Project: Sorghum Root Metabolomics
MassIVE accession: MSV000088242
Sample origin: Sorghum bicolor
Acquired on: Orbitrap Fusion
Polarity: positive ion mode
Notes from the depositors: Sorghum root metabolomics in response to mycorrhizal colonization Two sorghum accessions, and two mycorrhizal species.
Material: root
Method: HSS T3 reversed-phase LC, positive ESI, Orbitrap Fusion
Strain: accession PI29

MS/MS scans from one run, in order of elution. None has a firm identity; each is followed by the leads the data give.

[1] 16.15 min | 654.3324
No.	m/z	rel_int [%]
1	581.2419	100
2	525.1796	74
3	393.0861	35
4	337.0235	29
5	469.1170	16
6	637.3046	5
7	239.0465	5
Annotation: [M+NH4]+ of C33H50O8P2, probably CC(C)(C)c1ccc(OP2(=O)OCC3(CO2)COP(=O)(Oc2ccc(C(C)(C)C)cc2C(C)(C)C)OC3)c(C(C)(C)C)c1.
Peaks: 239.0465 C11H12O4P+; 337.0235 C11H15O8P2+; 393.0861 C15H23O8P2+; 469.1170 C21H27O8P2+; 525.1796 C25H35O8P2+; 581.2419 C29H43O8P2+ loss of C4H11N; 637.3046 C33H51O8P2+ loss of NH3
Ranked candidates for C33H50O8P2 [M+NH4]+: 72% CC(C)(C)c1ccc(OP2(=O)OCC3(CO2)COP(=O)(Oc2ccc(C(C)(C)C)cc2C(C)(C)C)OC3)c(C(C)(C)C)c1; 28% none of these

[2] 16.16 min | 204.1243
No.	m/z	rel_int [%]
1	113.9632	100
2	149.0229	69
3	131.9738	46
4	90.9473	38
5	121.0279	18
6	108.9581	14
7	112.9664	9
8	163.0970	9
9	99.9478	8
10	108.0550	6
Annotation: Best ion formula, uncertain: C10H14N5+. This spectrum alone may not be enough to confirm it. Some main peaks are unassigned, so the spectrum may be mixed.

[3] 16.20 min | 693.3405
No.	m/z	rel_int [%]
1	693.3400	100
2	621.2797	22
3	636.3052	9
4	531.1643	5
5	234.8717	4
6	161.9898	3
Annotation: Best ion formula, uncertain: C41H50NaO8+. This ion alone may not settle the call.
Peaks: 621.2797 C37H42NaO7+ loss of C4H8O; 693.3400 C41H50NaO8+ precursor
